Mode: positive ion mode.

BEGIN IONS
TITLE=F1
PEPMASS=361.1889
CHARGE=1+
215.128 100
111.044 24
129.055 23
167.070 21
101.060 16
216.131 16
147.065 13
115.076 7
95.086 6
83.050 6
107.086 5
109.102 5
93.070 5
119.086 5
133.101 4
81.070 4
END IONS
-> Fragments with one fitting formula: 115.076 C6H11O2+, 111.044 C6H7O2+, 101.060 C5H9O2+, 95.086 C7H11+, 83.050 C5H7O+. Retention 3.8 min.

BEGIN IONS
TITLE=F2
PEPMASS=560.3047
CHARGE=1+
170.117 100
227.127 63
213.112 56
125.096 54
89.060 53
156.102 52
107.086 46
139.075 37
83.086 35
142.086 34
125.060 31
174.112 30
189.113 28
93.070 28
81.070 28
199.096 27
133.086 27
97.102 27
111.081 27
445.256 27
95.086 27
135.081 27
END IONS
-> Fragments with one fitting formula: 125.096 C8H13O+, 107.086 C8H11+, 93.070 C7H9+, 89.060 C4H9O2+, 83.086 C6H11+. Commonly read as 89.060 (polyethylene glycol unit), though other structures fit. Formula candidates: C27H46NO11+ (96% of fragment height). Retention 4.1 min.

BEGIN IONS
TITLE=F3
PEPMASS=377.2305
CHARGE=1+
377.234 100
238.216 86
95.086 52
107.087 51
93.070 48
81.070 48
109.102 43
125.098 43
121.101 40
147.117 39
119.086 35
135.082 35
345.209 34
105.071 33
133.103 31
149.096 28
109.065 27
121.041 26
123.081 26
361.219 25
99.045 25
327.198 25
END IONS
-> Main product ions: 109.102 C8H13+, 95.086 C7H11+, 93.070 C7H9+, 81.070 C6H9+. Ion formula C22H33O5+; adduct and structure open. Retention 4.2 min.

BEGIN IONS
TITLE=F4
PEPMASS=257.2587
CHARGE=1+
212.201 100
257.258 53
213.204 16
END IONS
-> Mass differences fit C2H7N to 212.201. Likely N-[3-(dimethylamino)propyl]decanamide, CCCCCCCCCC(=O)NCCCN(C)C (C15H32N2O, [M+H]+). Class: Fatty Acyls. Retention 3.9 min.
Structure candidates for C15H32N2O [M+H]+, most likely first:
- 79% N-[3-(dimethylamino)propyl]decanamide, CCCCCCCCCC(=O)NCCCN(C)C
- 21% not listed

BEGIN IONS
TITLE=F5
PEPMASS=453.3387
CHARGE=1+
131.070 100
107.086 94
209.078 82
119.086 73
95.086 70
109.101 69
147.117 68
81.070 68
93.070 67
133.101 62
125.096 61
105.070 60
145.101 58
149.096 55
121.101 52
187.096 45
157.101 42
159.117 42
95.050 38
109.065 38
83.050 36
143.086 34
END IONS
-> Ion formula C30H45O3+; adduct and structure open. A better scan would help confirm this. Retention 3.8 min.

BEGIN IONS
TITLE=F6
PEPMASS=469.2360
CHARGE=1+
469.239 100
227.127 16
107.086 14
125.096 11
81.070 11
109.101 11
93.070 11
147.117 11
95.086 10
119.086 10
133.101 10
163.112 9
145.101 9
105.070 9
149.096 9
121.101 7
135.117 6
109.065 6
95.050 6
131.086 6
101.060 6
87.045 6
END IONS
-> Fragments with one fitting formula: 147.117 C11H15+, 109.101 C8H13+, 107.086 C8H11+, 93.070 C7H9+, 81.070 C6H9+. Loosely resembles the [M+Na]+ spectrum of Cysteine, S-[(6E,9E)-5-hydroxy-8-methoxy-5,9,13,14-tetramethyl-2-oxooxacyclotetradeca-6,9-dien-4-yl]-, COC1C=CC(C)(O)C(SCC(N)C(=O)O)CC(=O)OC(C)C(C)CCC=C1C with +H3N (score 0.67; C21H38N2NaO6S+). Retention 4.5 min.

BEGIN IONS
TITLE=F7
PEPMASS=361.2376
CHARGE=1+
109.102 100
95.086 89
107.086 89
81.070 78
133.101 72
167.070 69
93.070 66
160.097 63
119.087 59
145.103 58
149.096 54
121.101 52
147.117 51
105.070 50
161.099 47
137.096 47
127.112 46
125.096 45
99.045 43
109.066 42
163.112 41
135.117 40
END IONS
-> Ion formula C22H33O4+; adduct and structure open. A better scan would help confirm this. Retention 4.2 min.

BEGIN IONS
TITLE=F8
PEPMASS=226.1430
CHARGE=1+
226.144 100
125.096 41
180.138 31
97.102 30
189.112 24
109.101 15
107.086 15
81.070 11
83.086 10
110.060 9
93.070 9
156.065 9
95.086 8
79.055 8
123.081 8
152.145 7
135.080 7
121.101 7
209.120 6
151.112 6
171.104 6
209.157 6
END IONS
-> Mass differences fit CH2O2 to 180.138, C2H5NO2 to 151.112, C3H9NO2 to 135.080, C5H7NO3 to 97.102. Main product ions: 180.138 C11H18NO+, 125.096 C8H13O+. Likely formula C12H19NO3 ([M+H]+, ion C12H20NO3+). Retention 4.0 min.

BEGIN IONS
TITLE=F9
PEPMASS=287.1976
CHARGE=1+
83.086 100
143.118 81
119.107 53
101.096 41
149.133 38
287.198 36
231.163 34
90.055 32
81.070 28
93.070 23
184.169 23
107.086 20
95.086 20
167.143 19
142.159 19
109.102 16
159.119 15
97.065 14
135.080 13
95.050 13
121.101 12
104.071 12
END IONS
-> Fragments: 143.118 C7H15N2O+, 119.107 C6H15O2+, 83.086 C6H11+. Ion formula probably C14H27N2O4+. Retention 3.8 min.

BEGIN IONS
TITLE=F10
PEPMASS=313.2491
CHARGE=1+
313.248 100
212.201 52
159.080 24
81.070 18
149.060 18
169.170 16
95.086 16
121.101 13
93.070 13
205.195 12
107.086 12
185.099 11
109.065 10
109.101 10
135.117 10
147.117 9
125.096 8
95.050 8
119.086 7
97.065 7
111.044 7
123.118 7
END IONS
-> Fragments with one fitting formula: 169.170 C10H21N2+, 121.101 C9H13+, 95.086 C7H11+, 93.070 C7H9+, 81.070 C6H9+. Formula candidates: C17H33N2O3+ (95% of fragment height). The first would be C17H32N2O3 as [M+H]+. Retention 4.1 min.

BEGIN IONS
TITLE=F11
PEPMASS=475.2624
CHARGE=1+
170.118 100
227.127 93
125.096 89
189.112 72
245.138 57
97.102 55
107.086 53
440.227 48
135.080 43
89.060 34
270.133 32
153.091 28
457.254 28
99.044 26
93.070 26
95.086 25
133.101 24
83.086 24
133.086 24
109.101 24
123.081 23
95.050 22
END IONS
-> Mass differences fit H2O to 457.254, H2O + NH3 to 440.227. Fragments with one fitting formula: 107.086 C8H11+, 99.044 C5H7O2+, 97.102 C7H13+, 93.070 C7H9+, 89.060 C4H9O2+. Commonly read as 89.060 (polyethylene glycol unit), though other structures fit. Formula candidates: C22H39N2O9+ (100% of fragment height). Retention 3.9 min.

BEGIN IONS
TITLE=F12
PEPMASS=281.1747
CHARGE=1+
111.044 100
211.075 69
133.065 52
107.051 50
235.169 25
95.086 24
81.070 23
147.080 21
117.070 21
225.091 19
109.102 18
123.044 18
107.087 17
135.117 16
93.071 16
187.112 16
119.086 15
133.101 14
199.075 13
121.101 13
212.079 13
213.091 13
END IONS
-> Mass differences fit CH2O2 to 235.169, C6H10O4 to 135.117. Main product ions: 235.169 C15H23O2+, 147.080 C10H11O+, 133.065 C9H9O+, 111.044 C6H7O2+, 95.086 C7H11+, 81.070 C6H9+. Likely formula C16H24O4 ([M+H]+, ion C16H25O4+). Retention 4.3 min.
Structure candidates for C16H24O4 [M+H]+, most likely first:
- 14% CC1CCCC=CC2CC(O)CC2C(O)C=CC(=O)O1
- 4% 10-(4-hydroxyphenoxy)decanoic acid, O=C(O)CCCCCCCCCOc1ccc(O)cc1
- 82% not listed

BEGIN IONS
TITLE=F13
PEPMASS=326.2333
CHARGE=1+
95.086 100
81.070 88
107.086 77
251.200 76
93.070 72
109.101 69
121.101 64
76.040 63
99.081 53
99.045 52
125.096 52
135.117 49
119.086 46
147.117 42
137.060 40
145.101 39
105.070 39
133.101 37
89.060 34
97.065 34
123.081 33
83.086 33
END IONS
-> Ion formula probably C18H32NO4+. This ion alone may not settle the call. Retention 4.0 min.

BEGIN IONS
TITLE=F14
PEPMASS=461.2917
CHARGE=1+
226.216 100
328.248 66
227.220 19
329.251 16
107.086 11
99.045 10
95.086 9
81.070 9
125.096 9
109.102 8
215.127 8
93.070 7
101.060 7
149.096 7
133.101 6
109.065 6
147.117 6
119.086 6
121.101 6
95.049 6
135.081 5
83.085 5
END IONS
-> Fragments with one fitting formula: 109.102 C8H13+, 107.086 C8H11+, 99.045 C5H7O2+, 95.086 C7H11+, 81.070 C6H9+. Retention 4.3 min.

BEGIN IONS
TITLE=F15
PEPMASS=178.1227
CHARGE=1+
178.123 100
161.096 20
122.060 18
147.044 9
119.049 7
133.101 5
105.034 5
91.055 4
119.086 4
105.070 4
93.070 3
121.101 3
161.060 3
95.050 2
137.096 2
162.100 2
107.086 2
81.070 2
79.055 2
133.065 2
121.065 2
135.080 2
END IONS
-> Mass differences fit NH3 to 161.096, C2H7N to 133.065, C4H8 to 122.060, C3H9N to 119.049. Fragment formulas: 161.096 C11H13O+, 122.060 C7H8NO+, 119.049 C8H7O+, 105.034 C7H5O+. Likely formula C11H15NO ([M+H]+, ion C11H16NO+). Retention 3.8 min.

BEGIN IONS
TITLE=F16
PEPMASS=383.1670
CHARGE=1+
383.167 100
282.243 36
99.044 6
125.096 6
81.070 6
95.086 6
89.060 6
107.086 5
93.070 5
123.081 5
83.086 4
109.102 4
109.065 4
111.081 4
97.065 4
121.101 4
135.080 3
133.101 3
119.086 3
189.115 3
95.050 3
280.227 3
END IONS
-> Likely formula C17H28O8 ([M+Na]+, ion C17H28NaO8+). This ion alone may not settle the call. Retention 3.8 min.

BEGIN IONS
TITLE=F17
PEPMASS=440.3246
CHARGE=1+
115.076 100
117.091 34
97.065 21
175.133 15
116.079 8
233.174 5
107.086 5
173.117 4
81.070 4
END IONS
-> Fragments with one fitting formula: 117.091 C6H13O2+, 115.076 C6H11O2+, 97.065 C6H9O+. Retention 3.8 min.

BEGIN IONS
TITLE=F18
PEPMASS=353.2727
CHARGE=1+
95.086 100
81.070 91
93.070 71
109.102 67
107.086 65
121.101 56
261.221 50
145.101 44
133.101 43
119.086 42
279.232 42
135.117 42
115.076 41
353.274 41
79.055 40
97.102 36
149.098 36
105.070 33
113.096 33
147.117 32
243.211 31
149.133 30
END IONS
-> Fragments with one fitting formula: 109.102 C8H13+, 107.086 C8H11+, 95.086 C7H11+, 93.070 C7H9+, 81.070 C6H9+. Retention 4.3 min.

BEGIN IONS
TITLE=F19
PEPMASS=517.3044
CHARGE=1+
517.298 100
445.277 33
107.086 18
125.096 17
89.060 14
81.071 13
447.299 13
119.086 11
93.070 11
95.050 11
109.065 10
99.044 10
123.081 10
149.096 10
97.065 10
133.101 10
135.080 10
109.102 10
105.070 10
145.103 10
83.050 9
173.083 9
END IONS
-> Fragments with one fitting formula: 119.086 C9H11+, 107.086 C8H11+, 93.070 C7H9+, 89.060 C4H9O2+, 81.071 C6H9+. Commonly read as 89.060 (polyethylene glycol unit), though other structures fit. Retention 4.1 min.

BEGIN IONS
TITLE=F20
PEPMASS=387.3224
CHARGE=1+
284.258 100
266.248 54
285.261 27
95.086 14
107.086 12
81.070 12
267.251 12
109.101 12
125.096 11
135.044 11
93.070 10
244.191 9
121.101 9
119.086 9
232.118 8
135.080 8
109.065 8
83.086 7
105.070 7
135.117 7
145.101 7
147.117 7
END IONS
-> Fragments: 284.258 C17H34NO2+, 266.248 C17H32NO+, 107.086 C8H11+, 95.086 C7H11+. Likely formula C21H42N2O4 ([M+H]+, ion C21H43N2O4+). Class: Carboxylic acids and derivatives. Retention 4.0 min.
Structure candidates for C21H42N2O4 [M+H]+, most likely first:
- 7% CCCCCCCCCCCC(O)CC(=O)NCCC[N+](C)(C)CC(=O)[O-] (in silico)
- 3% C[N+](C)(CCCNC(=O)CCCCCCCCCCCCCO)CC(=O)[O-] (in silico)
- 90% not listed

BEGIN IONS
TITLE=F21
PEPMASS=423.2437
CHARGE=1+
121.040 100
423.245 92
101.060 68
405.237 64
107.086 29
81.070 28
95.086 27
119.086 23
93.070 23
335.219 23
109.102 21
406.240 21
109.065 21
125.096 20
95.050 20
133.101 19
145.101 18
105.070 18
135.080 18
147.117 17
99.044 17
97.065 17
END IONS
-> Fragments with one fitting formula: 119.086 C9H11+, 107.086 C8H11+, 101.060 C5H9O2+, 95.086 C7H11+, 81.070 C6H9+. Retention 4.1 min.

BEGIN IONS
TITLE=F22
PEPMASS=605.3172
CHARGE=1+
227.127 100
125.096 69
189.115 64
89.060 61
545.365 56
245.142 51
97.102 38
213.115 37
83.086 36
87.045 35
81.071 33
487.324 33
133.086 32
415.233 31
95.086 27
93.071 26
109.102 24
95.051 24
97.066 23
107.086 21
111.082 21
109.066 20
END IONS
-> Fragments with one fitting formula: 97.102 C7H13+, 89.060 C4H9O2+, 87.045 C4H7O2+, 83.086 C6H11+, 81.071 C6H9+. Commonly read as 89.060 (polyethylene glycol unit), though other structures fit. Retention 4.3 min.

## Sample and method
Organism or sample type: Homo sapiens
Acquired on: Q Exactive
Study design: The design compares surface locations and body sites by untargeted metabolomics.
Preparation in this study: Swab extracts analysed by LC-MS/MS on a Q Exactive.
Material: skin swab
Dataset: MS Human habitat Group 3
